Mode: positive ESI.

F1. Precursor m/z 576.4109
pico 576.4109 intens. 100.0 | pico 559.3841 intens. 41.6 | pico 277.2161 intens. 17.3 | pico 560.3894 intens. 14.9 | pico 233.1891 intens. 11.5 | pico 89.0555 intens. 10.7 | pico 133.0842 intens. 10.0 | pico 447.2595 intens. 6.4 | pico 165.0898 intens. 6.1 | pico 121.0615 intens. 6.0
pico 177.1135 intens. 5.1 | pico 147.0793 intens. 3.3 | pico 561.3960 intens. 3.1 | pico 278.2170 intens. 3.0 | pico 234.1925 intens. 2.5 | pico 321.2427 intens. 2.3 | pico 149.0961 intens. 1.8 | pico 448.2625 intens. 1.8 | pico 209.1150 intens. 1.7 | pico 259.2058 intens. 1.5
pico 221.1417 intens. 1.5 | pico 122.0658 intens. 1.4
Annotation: Likely Anapoe-X-114, CC(C)(C)CC(C)(C)c1ccc(OCCOCCOCCOCCOCCOCCOCCOCCO)cc1 (C30H54O9, [M+NH4]+). Estimated probability 0.74. RT = 12.0 min.
Annotated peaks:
  133.0842: C6H13O3+ from *CCOCCOCCO
  147.0793: C10H11O+
  149.0961: C10H13O+
  165.0898: C10H13O2+
  209.1150: C12H17O3+
  233.1891: C16H25O+ from *CCOc1ccc(C(C)(C)CC(C)(C)C)cc1
  277.2161: C18H29O2+ from *CCOCCOc1ccc(C(C)(C)CC(C)(C)C)cc1
  447.2595: C22H39O9+ from *c1ccc(OCCOCCOCCOCCOCCOCCOCCOCCO)cc1
  559.3841: C30H55O9+
  576.4109: C30H58NO9+ precursor
Structure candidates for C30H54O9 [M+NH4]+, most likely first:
  Anapoe-X-114, CC(C)(C)CC(C)(C)c1ccc(OCCOCCOCCOCCOCCOCCOCCOCCO)cc1 0.74
  CCCCCCCCc1ccc(OCCOCCOCCOCCOCCOCCOCCOCCO)cc1 0.04
  not listed 0.22

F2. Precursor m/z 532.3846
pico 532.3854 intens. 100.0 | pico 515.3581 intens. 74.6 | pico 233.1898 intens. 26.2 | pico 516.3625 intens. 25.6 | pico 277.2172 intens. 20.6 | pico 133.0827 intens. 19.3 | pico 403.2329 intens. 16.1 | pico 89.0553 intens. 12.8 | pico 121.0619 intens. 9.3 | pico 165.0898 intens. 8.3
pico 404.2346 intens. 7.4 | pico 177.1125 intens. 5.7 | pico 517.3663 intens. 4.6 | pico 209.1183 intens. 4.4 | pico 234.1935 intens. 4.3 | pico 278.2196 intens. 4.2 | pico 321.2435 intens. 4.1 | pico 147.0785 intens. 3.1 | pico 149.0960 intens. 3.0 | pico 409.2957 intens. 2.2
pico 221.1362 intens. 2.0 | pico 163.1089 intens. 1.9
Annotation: Likely CC(C)(C)CC(C)(C)c1ccc(OCCOCCOCCOCCOCCOCCOCCO)cc1 (C28H50O8, [M+NH4]+). Likely class: Benzene and substituted derivatives. Estimated probability 0.76. RT = 12.0 min.
Annotated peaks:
  147.0785: C10H11O+
  149.0960: C10H13O+
  165.0898: C10H13O2+
  209.1183: C12H17O3+
  233.1898: C16H25O+ from *CCOc1ccc(C(C)(C)CC(C)(C)C)cc1
  277.2172: C18H29O2+ from *CCOCCOc1ccc(C(C)(C)CC(C)(C)C)cc1
  403.2329: C20H35O8+ from *c1ccc(OCCOCCOCCOCCOCCOCCOCCO)cc1
  515.3581: C28H51O8+
  532.3854: C28H54NO8+ precursor
Structure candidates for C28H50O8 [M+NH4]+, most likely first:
  CC(C)(C)CC(C)(C)c1ccc(OCCOCCOCCOCCOCCOCCOCCO)cc1 0.76
  CCCCCC(C)(C)c1ccc(OCCOCCOCCOCCOCCOCCOCCO)cc1 0.04
  not listed 0.20

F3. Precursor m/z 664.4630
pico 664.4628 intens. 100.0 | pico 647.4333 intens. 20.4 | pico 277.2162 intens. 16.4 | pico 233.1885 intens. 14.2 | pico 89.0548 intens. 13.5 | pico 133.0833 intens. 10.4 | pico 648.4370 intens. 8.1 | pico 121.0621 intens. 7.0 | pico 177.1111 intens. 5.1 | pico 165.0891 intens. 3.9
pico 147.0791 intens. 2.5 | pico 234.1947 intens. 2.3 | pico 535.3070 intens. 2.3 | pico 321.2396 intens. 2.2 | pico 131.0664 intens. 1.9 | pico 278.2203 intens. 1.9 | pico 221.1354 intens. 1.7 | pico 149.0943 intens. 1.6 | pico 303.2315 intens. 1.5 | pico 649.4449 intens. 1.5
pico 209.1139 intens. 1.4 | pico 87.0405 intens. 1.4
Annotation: [M+NH4]+ of C34H62O11; best candidate, uncertain: Oxtoxynol-10, CC(C)(C)CC(C)(C)c1ccc(OCCOCCOCCOCCOCCOCCOCCOCCOCCOCCO)cc1. Estimated probability 0.59. RT = 12.0 min.
Annotated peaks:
  147.0791: C10H11O+
  149.0943: C10H13O+
  165.0891: C10H13O2+
  177.1111: C8H17O4+
  221.1354: C10H21O5+
  233.1885: C16H25O+
  277.2162: C18H29O2+
  303.2315: C20H31O2+
  321.2396: C20H33O3+
  535.3070: C26H47O11+
  647.4333: C34H63O11+
Structure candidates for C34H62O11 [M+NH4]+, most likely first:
  Oxtoxynol-10, CC(C)(C)CC(C)(C)c1ccc(OCCOCCOCCOCCOCCOCCOCCOCCOCCOCCO)cc1 0.59
  CCCCCCCCc1ccc(OCCOCCOCCOCCOCCOCCOCCOCCOCCOCCO)cc1 0.10
  CCCCCC(C)(C)c1ccc(OCCOCCOCCOCCOCCOCCOCCOCCOCCOCCO)cc1 0.04
  not listed 0.27

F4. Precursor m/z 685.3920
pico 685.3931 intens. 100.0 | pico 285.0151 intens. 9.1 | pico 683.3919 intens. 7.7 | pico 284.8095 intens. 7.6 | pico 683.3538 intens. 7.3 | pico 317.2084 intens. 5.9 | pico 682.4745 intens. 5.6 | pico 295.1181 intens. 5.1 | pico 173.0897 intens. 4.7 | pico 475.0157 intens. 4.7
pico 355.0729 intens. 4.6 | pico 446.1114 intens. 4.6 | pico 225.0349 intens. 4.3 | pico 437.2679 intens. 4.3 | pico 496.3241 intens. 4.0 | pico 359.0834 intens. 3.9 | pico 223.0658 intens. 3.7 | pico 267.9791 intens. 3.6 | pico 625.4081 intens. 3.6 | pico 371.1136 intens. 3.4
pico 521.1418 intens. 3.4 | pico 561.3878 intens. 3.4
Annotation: Best ion formula, uncertain: C37H58NaO10+. This scan alone may not settle the call. RT = 12.0 min

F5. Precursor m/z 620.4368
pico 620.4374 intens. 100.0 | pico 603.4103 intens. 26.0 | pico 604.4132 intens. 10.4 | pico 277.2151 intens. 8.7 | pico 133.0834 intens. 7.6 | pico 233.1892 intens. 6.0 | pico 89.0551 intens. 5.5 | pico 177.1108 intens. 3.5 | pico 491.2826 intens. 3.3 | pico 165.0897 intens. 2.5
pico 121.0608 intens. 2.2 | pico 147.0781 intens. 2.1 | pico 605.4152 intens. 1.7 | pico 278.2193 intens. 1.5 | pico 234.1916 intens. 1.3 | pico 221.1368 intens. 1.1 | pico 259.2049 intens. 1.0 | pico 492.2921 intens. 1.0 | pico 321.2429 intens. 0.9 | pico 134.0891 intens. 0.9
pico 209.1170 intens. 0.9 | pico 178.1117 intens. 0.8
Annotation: [M+NH4]+ of C32H58O10; best candidate, uncertain: Igepal CA, CC(C)(C)CC(C)(C)c1ccc(OCCOCCOCCOCCOCCOCCOCCOCCOCCO)cc1. Estimated probability 0.60. RT = 12.0 min.
Annotated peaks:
  165.0897: C10H13O2+
  177.1108: C8H17O4+
  221.1368: C10H21O5+
  233.1892: C16H25O+
  277.2151: C18H29O2+
  491.2826: C24H43O10+
  603.4103: C32H59O10+
  620.4374: C32H62NO10+ precursor
Structure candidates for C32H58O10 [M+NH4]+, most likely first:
  Igepal CA, CC(C)(C)CC(C)(C)c1ccc(OCCOCCOCCOCCOCCOCCOCCOCCOCCO)cc1 0.60
  CCCCCCCCc1ccc(OCCOCCOCCOCCOCCOCCOCCOCCOCCO)cc1 0.13
  not listed 0.27

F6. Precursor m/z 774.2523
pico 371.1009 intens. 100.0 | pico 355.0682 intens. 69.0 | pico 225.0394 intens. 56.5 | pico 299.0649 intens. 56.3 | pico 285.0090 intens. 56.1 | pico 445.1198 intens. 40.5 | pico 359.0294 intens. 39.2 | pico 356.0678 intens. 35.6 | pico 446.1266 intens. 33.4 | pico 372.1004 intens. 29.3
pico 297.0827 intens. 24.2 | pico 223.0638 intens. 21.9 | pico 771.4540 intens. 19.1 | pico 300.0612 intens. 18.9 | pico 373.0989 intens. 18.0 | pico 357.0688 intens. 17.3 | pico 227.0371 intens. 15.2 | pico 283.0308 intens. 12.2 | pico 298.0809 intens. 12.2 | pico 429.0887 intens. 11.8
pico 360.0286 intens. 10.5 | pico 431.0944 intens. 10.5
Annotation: Reads as siloxane background ion. This scan alone may not settle the call. Estimated probability 0.93. RT = 12.0 min

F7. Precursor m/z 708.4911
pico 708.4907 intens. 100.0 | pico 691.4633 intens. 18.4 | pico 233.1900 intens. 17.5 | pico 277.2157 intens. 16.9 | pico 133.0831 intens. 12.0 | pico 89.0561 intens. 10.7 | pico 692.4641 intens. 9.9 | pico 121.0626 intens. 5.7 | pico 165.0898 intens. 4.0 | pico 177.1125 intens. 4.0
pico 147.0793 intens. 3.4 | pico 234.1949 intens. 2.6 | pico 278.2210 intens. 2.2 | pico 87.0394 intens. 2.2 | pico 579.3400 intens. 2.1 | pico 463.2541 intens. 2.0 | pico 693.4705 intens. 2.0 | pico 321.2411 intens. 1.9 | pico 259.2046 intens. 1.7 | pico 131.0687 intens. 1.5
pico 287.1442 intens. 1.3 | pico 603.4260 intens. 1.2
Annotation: [M+NH4]+ of C36H66O12; best candidate, uncertain: Octoxynol-11, CC(C)(C)CC(C)(C)c1ccc(OCCOCCOCCOCCOCCOCCOCCOCCOCCOCCOCCO)cc1. Estimated probability 0.51. RT = 12.1 min.
Annotated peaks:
  131.0687: C6H11O3+
  147.0793: C10H11O+
  165.0898: C10H13O2+
  177.1125: C8H17O4+
  233.1900: C16H25O+
  259.2046: C18H27O+
  277.2157: C18H29O2+
  287.1442: C21H19O+
  321.2411: C20H33O3+
  463.2541: C22H39O10+
  579.3400: C28H51O12+
  691.4633: C36H67O12+
  708.4907: C36H70NO12+ precursor
Structure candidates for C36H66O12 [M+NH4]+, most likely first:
  Octoxynol-11, CC(C)(C)CC(C)(C)c1ccc(OCCOCCOCCOCCOCCOCCOCCOCCOCCOCCOCCO)cc1 0.51
  CCCCCCCCc1ccc(OCCOCCOCCOCCOCCOCCOCCOCCOCCOCCOCCO)cc1 0.11
  not listed 0.38

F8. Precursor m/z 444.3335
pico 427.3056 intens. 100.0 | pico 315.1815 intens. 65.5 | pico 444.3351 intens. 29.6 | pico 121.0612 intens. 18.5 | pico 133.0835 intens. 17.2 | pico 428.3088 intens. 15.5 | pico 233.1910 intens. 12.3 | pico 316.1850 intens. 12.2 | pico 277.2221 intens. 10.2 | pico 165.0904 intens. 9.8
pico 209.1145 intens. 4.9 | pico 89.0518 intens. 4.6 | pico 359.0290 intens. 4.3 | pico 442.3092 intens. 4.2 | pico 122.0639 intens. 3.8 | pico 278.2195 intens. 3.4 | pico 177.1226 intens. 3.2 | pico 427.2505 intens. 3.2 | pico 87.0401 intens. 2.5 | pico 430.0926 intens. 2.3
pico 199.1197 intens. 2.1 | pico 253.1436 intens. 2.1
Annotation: Likely CC(C)(C)CC(C)(C)c1ccc(OCCOCCOCCOCCOCCO)cc1 (C24H42O6, [M+NH4]+). Estimated probability 0.73. RT = 12.1 min.
Annotated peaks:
  165.0904: C10H13O2+
  209.1145: C12H17O3+
  233.1910: C16H25O+ from *CCOc1ccc(C(C)(C)CC(C)(C)C)cc1
  315.1815: C16H27O6+ from *c1ccc(OCCOCCOCCOCCOCCO)cc1
  427.3056: C24H43O6+
  444.3351: C24H46NO6+ precursor
Structure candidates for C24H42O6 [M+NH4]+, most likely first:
  CC(C)(C)CC(C)(C)c1ccc(OCCOCCOCCOCCOCCO)cc1 0.73
  CCCCCC(C)(C)c1ccc(OCCOCCOCCOCCOCCO)cc1 0.05
  not listed 0.22

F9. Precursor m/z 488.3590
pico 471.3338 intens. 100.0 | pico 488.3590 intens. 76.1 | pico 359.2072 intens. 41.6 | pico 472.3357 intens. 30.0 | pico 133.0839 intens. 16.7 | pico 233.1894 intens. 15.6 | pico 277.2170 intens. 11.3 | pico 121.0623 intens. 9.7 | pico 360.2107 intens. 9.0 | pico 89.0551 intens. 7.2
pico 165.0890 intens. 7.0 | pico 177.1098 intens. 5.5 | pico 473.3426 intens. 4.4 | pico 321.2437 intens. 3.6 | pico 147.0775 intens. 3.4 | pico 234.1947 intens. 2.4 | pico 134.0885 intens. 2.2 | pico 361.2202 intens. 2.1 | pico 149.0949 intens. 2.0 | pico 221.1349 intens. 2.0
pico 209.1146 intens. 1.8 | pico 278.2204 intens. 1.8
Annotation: Likely CC(C)(C)CC(C)(C)c1ccc(OCCOCCOCCOCCOCCOCCO)cc1 (C26H46O7, [M+NH4]+). Estimated probability 0.76. RT = 12.1 min.
Annotated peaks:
  165.0890: C10H13O2+
  233.1894: C16H25O+ from *CCOc1ccc(C(C)(C)CC(C)(C)C)cc1
  359.2072: C18H31O7+ from *c1ccc(OCCOCCOCCOCCOCCOCCO)cc1
  471.3338: C26H47O7+
  488.3590: C26H50NO7+ precursor
Structure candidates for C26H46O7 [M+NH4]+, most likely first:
  CC(C)(C)CC(C)(C)c1ccc(OCCOCCOCCOCCOCCOCCO)cc1 0.76
  not listed 0.24

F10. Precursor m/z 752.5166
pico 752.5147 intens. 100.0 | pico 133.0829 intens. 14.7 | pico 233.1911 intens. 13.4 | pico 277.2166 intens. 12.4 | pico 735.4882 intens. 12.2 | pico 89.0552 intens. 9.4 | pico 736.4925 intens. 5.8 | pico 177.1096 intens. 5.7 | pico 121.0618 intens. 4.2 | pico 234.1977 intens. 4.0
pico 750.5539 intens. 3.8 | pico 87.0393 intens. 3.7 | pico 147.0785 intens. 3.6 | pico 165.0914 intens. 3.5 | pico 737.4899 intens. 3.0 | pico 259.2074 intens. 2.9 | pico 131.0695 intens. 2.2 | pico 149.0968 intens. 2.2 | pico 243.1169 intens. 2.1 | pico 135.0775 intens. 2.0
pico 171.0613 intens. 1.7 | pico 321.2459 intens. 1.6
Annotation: Composition C38H74NO13+; not identified further. Estimated probability 0.99. RT = 12.1 min.
Annotated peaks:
  131.0695: C6H11O3+
  147.0785: C10H11O+
  149.0968: C10H13O+
  165.0914: C10H13O2+
  233.1911: C16H25O+
  243.1169: C19H15+
  277.2166: C18H29O2+
  735.4882: C38H71O13+
  752.5147: C38H74NO13+ precursor

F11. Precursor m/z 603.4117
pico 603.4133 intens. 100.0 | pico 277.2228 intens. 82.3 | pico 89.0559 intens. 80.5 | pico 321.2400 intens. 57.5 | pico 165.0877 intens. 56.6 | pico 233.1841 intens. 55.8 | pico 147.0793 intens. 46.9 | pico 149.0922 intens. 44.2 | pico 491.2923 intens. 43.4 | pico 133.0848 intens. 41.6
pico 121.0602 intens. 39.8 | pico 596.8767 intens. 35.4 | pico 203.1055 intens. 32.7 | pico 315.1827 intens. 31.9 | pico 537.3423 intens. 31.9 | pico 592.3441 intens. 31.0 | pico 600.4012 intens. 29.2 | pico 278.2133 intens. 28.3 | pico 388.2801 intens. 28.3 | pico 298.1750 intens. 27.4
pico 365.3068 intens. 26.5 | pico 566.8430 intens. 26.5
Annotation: Best ion formula, uncertain: C32H59O10+. This scan alone may not settle the call. Much of the strong signal is not assigned to this ion. RT = 12.2 min

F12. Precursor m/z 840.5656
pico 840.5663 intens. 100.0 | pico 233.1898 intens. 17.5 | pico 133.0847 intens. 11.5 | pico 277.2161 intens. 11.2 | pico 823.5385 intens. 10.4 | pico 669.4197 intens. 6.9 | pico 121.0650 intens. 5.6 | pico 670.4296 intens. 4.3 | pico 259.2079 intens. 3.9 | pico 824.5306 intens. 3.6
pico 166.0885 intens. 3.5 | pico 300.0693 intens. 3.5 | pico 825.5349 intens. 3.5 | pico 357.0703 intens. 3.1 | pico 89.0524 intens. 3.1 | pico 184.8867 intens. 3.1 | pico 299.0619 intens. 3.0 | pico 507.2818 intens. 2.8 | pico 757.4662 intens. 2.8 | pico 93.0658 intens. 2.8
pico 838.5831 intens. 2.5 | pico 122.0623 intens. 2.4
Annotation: Composition C42H82NO15+; not identified further. This scan alone may not settle the call. Estimated probability 0.92. RT = 12.2 min.
Annotated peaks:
  121.0650: C8H9O+
  133.0847: C6H13O3+
  233.1898: C16H25O+
  277.2161: C18H29O2+
  300.0693: C12H14NO8+
  507.2818: C24H43O11+
  670.4296: C32H64NO13+
  823.5385: C42H79O15+
  824.5306: C41H78NO15+
  840.5663: C42H82NO15+ precursor

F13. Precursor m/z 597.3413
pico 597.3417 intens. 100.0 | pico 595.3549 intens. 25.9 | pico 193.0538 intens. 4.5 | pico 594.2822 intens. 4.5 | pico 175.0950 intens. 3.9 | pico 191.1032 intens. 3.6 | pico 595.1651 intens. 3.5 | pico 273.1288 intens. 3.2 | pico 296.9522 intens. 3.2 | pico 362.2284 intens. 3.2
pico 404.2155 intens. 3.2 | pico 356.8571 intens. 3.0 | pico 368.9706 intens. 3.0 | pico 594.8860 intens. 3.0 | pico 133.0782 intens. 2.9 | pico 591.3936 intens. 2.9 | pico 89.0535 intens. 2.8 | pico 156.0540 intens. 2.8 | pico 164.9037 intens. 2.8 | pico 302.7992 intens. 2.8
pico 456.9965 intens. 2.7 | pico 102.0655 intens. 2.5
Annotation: Best ion formula, uncertain: C30H54KO9+. This ion alone may not settle the call. RT = 12.2 min

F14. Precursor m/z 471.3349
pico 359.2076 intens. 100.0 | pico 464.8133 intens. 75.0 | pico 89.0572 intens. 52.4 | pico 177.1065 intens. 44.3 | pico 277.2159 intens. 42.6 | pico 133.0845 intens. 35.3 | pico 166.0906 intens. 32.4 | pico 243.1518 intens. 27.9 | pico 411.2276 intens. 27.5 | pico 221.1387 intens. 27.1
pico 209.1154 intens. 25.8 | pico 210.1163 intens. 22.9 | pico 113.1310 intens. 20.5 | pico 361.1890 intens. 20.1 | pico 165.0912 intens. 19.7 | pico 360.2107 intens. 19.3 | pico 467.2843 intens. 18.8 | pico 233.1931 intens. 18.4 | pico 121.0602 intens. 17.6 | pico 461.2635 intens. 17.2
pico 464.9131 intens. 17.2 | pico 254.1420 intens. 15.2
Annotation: Best ion formula, uncertain: C26H47O7+. This scan alone may not settle the call. Much of the strong signal is not assigned to this ion. RT = 12.3 min

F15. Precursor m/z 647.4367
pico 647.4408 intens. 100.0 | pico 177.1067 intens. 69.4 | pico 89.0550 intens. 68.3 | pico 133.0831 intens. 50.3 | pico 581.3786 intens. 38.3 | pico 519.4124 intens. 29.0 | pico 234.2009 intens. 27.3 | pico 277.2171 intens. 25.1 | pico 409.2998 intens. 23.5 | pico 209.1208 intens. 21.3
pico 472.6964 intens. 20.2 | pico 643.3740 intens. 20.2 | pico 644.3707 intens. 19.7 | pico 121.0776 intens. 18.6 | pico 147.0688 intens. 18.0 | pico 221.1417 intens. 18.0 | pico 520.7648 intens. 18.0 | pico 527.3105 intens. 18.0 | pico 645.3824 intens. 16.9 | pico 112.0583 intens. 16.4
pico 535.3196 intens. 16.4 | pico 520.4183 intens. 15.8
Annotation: Best ion formula, uncertain: C34H63O11+. This scan alone may not settle the call. Much of the strong signal is not assigned to this ion. RT = 12.3 min

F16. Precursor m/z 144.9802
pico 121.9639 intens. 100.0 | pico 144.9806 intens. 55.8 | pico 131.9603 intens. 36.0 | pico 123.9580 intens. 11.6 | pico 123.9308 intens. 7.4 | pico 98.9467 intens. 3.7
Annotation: Reads as inorganic or metal-containing ion. This scan alone may not settle the call. Estimated probability 0.59. RT = 12.3 min

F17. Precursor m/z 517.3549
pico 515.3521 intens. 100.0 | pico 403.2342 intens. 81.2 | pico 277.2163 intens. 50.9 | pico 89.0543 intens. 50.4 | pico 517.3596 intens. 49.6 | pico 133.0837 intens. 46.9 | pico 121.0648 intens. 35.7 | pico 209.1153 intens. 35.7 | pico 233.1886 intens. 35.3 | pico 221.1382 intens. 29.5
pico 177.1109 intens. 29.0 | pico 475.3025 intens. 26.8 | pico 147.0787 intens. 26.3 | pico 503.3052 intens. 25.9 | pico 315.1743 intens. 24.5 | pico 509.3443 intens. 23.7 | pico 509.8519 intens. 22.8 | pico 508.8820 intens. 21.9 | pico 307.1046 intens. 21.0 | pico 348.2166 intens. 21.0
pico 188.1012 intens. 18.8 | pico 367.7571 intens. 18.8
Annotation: Best ion formula, uncertain: C31H49O6+. This scan alone may not settle the call. Much of the strong signal is not assigned to this ion. RT = 12.4 min

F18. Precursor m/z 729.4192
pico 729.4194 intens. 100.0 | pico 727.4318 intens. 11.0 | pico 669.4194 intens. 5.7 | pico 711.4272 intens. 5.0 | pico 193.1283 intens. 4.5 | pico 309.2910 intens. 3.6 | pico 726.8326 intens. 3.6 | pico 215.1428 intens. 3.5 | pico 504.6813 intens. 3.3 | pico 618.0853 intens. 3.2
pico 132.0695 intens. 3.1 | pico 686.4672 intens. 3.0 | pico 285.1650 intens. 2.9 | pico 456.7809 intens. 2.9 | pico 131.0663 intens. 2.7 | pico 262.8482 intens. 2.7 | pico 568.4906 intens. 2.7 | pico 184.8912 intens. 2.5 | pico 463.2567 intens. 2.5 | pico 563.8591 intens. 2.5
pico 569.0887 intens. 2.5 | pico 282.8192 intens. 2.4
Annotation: Composition C36H66KO12+; not identified further. This ion alone may not settle the call. RT = 12.4 min

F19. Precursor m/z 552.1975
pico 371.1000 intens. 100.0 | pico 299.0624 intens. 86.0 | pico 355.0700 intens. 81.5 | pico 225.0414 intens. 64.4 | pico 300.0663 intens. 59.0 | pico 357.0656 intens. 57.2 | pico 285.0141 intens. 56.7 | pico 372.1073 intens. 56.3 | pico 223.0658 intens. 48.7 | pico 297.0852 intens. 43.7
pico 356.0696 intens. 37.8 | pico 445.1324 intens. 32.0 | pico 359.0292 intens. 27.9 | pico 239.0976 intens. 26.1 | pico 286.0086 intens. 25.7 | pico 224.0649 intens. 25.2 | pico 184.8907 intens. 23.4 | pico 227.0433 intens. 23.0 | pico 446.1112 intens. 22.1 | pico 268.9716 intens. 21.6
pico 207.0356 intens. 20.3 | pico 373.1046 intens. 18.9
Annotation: Reads as siloxane background ion. Estimated probability 0.95. RT = 12.4 min

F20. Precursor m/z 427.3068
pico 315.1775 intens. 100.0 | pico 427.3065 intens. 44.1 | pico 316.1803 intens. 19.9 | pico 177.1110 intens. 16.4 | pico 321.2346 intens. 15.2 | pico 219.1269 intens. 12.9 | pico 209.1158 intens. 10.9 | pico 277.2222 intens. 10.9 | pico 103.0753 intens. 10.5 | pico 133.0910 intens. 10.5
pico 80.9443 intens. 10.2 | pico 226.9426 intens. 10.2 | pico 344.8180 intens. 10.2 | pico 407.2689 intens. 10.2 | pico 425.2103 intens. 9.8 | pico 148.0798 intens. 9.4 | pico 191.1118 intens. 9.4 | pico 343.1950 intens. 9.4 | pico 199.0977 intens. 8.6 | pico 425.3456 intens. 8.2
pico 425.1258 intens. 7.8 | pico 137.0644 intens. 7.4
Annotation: [M+H]+ of C24H42O6; best candidate, uncertain: CC(C)(C)CC(C)(C)c1ccc(OCCOCCOCCOCCOCCO)cc1. This scan alone may not settle the call. Estimated probability 0.61. RT = 12.4 min.
Annotated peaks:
  103.0753: C5H11O2+
  199.0977: C10H15O4+
  209.1158: C12H17O3+
  315.1775: C16H27O6+
  427.3065: C24H43O6+ precursor
Structure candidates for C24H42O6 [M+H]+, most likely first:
  CC(C)(C)CC(C)(C)c1ccc(OCCOCCOCCOCCOCCO)cc1 0.61
  CCCCCC(C)(C)c1ccc(OCCOCCOCCOCCOCCO)cc1 0.06
  not listed 0.33

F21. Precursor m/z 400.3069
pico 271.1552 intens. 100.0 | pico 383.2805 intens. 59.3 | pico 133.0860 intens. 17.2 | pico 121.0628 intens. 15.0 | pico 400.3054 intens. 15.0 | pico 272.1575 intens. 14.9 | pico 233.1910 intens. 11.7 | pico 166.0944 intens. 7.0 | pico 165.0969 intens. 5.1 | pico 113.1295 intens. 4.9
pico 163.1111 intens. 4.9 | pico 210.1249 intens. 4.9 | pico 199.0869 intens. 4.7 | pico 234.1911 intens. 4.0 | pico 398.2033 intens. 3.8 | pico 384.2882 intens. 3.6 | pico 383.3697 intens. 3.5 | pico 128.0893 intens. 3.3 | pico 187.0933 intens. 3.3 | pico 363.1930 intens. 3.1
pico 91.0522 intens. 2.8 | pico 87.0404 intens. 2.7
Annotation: [M+NH4]+ of C22H38O5; best candidate, uncertain: Triton X-45(n=4), CC(C)(C)CC(C)(C)c1ccc(OCCOCCOCCOCCO)cc1. Estimated probability 0.63. RT = 12.5 min.
Annotated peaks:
  121.0628: C8H9O+
  163.1111: C11H15O+
  271.1552: C14H23O5+
  383.2805: C22H39O5+
  400.3054: C22H42NO5+ precursor
Structure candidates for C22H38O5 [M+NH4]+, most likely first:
  Triton X-45(n=4), CC(C)(C)CC(C)(C)c1ccc(OCCOCCOCCOCCO)cc1 0.63
  CCCCCC(C)(C)c1ccc(OCCOCCOCCOCCO)cc1 0.03
  not listed 0.34

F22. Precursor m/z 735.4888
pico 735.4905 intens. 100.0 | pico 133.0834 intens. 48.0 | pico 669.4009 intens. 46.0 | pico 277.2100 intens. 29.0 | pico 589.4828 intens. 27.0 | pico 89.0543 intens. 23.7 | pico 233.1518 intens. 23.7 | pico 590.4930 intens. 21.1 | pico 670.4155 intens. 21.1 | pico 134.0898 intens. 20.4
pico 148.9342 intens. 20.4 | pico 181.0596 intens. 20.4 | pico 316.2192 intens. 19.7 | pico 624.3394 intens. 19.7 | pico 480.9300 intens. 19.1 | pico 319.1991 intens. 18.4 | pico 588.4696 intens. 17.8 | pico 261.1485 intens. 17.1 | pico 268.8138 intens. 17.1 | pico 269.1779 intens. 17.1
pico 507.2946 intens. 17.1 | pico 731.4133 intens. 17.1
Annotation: Best ion formula, uncertain: C38H71O13+. This scan alone may not settle the call. Much of the strong signal is not assigned to this ion. RT = 12.5 min

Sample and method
Species: Citrus sinensis
Acquired on: maXis 4G
Study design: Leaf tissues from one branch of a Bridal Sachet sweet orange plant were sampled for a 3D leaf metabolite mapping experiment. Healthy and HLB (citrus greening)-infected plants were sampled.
Sample: material: leaf; extract: ethanol (100%)
Study: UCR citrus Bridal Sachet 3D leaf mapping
